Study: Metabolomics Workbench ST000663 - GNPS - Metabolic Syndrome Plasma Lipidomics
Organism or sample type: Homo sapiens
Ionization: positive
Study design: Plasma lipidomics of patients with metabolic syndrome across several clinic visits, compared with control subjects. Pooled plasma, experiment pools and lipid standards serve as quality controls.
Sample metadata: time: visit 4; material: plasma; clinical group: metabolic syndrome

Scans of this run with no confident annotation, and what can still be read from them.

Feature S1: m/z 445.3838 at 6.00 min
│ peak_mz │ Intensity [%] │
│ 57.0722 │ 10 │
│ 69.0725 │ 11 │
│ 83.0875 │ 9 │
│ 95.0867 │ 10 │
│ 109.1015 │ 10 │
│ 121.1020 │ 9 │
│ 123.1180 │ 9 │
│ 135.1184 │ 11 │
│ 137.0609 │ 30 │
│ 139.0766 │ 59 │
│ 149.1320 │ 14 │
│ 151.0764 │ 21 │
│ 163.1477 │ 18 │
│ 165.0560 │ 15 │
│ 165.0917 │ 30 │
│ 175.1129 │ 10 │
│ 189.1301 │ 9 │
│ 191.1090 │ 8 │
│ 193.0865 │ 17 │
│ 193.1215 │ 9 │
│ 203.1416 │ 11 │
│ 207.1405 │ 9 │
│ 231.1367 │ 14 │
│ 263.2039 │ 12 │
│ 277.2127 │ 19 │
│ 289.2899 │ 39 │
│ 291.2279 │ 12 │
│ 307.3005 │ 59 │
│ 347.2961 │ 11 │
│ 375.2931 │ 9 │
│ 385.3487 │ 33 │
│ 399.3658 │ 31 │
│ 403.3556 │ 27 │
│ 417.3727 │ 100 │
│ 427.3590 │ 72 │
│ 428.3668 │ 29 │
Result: Small ions: 163.1477 C12H19+, 149.1320 C11H17+, 139.0766 C8H11O2+, 137.0609 C8H9O2+, 123.1180 C9H15+, 121.1020 C9H13+, 109.1015 C8H13+, 95.0867 C7H11+. No formula scored well. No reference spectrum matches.

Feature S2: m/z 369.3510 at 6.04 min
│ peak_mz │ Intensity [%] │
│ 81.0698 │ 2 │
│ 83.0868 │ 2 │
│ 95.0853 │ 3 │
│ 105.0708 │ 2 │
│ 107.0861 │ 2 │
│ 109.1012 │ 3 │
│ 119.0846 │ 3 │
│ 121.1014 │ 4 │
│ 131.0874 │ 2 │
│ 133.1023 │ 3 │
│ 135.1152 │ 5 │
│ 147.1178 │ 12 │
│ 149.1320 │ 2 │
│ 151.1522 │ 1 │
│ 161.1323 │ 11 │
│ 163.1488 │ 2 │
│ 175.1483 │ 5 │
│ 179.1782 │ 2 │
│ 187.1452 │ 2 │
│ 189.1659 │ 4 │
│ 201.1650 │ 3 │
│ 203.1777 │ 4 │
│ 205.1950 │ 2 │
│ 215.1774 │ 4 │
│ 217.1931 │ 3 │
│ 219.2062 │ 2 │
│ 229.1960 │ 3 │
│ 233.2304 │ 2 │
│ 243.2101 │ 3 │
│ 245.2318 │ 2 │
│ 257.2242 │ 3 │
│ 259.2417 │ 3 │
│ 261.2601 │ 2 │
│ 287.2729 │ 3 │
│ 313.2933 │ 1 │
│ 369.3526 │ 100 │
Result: [M+H-H2O]+ of C27H46O; best candidate, uncertain: Cholesterol, CC(C)CCCC(C)C1CCC2C3CC=C4CC(O)CCC4(C)C3CCC12C. (p = 0.60).
Chance of each structure for C27H46O [M+H-H2O]+: Cholesterol, CC(C)CCCC(C)C1CCC2C3CC=C4CC(O)CCC4(C)C3CCC12C: 0.60; not listed: 0.40
Peak formulas, by exact mass: 369.3526 precursor; 287.2729 C21H35+ (loss of C6H10); 259.2417 C19H31+; 243.2101 C18H27+; 229.1960 C17H25+; 205.1950 C15H25+; 201.1650 C15H21+; 175.1483 C13H19+; 163.1488 C12H19+; 161.1323 C12H17+; 149.1320 C11H17+; 147.1178 C11H15+; 133.1023 C10H13+; 121.1014 C9H13+; 119.0846 C9H11+; 109.1012 C8H13+; 107.0861 C8H11+; 105.0708 C8H9+; 95.0853 C7H11+; 83.0868 C6H11+; 81.0698 C6H9+

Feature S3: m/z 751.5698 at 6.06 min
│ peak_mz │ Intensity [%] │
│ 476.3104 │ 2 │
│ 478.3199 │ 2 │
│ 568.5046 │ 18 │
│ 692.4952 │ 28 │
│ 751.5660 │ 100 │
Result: Tentative formulas, best first: C41H81N2NaO6P+ (90% of fragment height). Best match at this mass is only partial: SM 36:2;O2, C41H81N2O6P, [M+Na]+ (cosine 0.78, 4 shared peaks).

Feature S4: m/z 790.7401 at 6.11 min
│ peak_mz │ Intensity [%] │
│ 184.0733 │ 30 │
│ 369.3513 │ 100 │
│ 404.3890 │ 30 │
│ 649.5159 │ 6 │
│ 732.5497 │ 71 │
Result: Best ion formula, uncertain: C54H96NO2+. (p = 0.58).
Peak formulas, by exact mass: 404.3890 C27H50NO+; 369.3513 C27H45+

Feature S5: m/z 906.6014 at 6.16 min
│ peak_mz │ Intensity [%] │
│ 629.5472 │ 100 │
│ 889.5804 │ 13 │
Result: C47H89NO13P+; most likely C47H85O13P as [M+NH4]+. No structure assigned. (p = 0.82).
Peak formulas, by exact mass: 889.5804 C47H86O13P+ (loss of NH3)

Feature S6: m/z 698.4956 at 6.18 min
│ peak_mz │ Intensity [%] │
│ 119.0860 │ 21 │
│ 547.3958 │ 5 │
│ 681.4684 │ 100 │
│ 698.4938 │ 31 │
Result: Best ion formula, uncertain: C42H68NO7+. (p = 0.58).
Chance of each structure for C42H64O7 [M+NH4]+: CCCCCCCCCCCCCCCCCC(=O)OCC(O)C1OC(c2ccc(C)c(C)c2)OC2COC(c3ccc(C)c(C)c3)OC21: 0.14; not listed: 0.86
Peak formulas, by exact mass: 698.4938 precursor; 681.4684 C42H65O7+ (loss of NH3); 119.0860 C9H11+

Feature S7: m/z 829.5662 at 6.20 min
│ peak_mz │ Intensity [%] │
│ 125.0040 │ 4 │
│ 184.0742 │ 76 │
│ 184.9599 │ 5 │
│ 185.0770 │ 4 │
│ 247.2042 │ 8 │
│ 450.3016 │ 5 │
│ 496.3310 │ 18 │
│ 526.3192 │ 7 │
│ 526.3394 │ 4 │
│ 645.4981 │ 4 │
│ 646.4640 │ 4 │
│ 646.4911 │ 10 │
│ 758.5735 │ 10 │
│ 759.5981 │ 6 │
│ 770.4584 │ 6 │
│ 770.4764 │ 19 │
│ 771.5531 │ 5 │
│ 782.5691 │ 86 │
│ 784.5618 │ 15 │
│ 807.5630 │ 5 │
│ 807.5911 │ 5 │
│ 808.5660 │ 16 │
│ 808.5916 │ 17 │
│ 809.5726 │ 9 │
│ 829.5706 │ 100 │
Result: Best ion formula, uncertain: C44H82N2O10P+.

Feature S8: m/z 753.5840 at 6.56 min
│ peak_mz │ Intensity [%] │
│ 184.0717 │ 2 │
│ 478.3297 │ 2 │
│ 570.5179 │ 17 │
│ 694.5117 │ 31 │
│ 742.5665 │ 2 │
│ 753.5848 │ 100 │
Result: Probably SM 36:1;O2, C41H83N2O6P, as [M+Na]+. (p = 0.89).
Peak formulas, by exact mass: 753.5848 precursor; 694.5117 C38H74NNaO6P+ (loss of C3H9N)

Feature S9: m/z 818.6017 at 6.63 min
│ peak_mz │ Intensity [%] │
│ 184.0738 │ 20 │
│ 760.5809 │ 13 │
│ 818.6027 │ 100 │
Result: C48H85NO7P+; most likely C48H84NO7P as [M+H]+. No structure assigned. (p = 0.80).
Peak formulas, by exact mass: 818.6027 precursor; 760.5809 C46H81O6P+•; 184.0738 C5H15NO4P+

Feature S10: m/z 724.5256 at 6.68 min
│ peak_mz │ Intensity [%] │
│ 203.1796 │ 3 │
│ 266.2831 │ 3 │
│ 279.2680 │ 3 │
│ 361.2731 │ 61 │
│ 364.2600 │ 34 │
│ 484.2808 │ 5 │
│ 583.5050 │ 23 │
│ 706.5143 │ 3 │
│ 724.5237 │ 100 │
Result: Tentatively the lipid PE O-36:5 (C41H74NO7P, [M+H]+). (p = 0.59).
Peak formulas, by exact mass: 724.5237 precursor; 706.5143 C41H73NO6P+ (loss of H2O); 583.5050 C39H67O3+; 484.2808 C25H43NO6P+; 364.2600 C18H39NO4P+; 361.2731 C23H37O3+; 279.2680 C19H35O+; 266.2831 C18H36N+; 203.1796 C15H23+

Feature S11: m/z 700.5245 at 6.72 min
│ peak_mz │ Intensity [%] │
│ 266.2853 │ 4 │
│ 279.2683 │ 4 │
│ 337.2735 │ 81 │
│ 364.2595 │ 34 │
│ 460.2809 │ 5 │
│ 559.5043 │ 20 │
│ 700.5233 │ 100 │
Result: Tentatively the lipid PE O-34:3 (C39H74NO7P, [M+H]+). (p = 0.58).
Peak formulas, by exact mass: 700.5233 precursor; 460.2809 C23H43NO6P+; 364.2595 C18H39NO4P+; 337.2735 C21H37O3+; 279.2683 C19H35O+; 266.2853 C18H36N+

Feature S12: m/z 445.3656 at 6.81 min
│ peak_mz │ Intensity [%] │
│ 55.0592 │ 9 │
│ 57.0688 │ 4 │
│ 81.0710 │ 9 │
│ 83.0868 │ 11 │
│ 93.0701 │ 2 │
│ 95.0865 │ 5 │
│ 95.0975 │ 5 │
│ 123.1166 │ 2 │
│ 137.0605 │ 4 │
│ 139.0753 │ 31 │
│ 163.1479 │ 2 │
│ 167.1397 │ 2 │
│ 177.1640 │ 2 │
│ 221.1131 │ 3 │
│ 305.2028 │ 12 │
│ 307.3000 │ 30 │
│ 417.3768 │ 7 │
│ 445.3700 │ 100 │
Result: Best ion formula, uncertain: C29H49O3+. A better scan would help confirm this. (p = 0.70).
Chance of each structure for C29H48O3 [M+H]+: CCC1CCC2(C(=O)O)CCC3(C)C(CCC4C5(C)CCC(O)C(C)(C)C5CCC43C)C12: 0.07; COC(=O)C(=O)CC(C)C1CCC2(C)C3CCC4C(C)(C)C(C)CCC4(C)C3CCC12C: 0.03; CC1(C)COC2(C)CCC3(C)C(=CCC4C5(C)CCC(O)C(C)(CO)C5CCC43C)C2C1: 0.03; not listed: 0.87
Peak formulas, by exact mass: 445.3700 precursor; 307.3000 C21H39O+; 177.1640 C13H21+; 163.1479 C12H19+; 139.0753 C8H11O2+; 137.0605 C8H9O2+; 123.1166 C9H15+; 95.0865 C7H11+; 93.0701 C7H9+; 81.0710 C6H9+; 57.0688 C4H9+

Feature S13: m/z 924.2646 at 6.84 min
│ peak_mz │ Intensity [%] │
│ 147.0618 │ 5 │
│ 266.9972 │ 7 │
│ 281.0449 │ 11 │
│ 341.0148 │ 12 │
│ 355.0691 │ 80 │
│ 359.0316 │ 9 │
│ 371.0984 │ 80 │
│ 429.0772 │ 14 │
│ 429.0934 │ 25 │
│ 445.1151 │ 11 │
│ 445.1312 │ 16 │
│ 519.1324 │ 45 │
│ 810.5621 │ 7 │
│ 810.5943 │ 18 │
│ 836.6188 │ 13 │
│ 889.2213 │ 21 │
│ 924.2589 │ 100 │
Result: Likely siloxane background ion. A better scan would help confirm this. (p = 0.93)

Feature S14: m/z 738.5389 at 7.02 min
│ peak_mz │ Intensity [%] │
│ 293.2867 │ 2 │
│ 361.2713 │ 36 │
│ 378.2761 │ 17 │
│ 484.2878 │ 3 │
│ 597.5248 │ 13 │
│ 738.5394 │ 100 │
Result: Composition C42H77NO7P+; not identified further.

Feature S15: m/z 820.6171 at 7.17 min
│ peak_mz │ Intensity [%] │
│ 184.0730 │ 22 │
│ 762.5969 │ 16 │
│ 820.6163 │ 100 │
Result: Best ion formula, uncertain: C48H87NO7P+. (p = 0.55).
Peak formulas, by exact mass: 820.6163 precursor; 762.5969 C46H83O6P+•; 184.0730 C5H15NO4P+

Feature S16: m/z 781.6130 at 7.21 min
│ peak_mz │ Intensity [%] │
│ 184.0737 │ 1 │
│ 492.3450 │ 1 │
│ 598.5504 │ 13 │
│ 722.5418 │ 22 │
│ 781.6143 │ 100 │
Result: C43H87N2NaO6P+; most likely C43H87N2O6P as [M+Na]+. No structure assigned. (p = 0.96).
Peak formulas, by exact mass: 781.6143 precursor; 722.5418 C40H78NNaO6P+ (loss of C3H9N)
